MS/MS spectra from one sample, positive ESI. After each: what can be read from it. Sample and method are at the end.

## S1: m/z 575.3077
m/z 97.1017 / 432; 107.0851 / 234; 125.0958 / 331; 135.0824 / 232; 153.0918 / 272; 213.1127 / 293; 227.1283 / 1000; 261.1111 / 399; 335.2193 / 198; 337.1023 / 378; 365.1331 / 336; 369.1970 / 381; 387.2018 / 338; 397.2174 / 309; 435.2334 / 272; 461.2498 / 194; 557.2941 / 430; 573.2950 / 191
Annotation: Ion formula probably C28H47O12+. This scan alone may not settle the call. RT = 4.1 min

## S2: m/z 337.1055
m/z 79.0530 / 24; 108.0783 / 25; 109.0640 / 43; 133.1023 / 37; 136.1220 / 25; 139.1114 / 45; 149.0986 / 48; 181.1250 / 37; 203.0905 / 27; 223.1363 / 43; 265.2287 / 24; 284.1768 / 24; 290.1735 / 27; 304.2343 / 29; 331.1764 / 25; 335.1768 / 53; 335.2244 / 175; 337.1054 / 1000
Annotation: Ion formula probably C18H18NaO5+. This scan alone may not settle the call. RT = 4.2 min

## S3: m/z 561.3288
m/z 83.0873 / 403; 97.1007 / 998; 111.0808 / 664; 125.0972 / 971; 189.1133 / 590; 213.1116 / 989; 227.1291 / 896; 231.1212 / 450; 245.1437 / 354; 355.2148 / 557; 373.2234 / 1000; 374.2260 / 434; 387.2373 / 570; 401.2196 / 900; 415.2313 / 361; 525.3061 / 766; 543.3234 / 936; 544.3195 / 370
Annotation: Ion formula C28H49O11+; adduct and structure open. This scan alone may not settle the call. RT = 4.2 min

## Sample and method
Species: Homo sapiens
MS platform: maXis
Treatment: antibiotic use: Never
Material: stool
Clinical group: rotavirus vaccine responder
Cesarean delivery: No
Extract: 90% ethanol
Data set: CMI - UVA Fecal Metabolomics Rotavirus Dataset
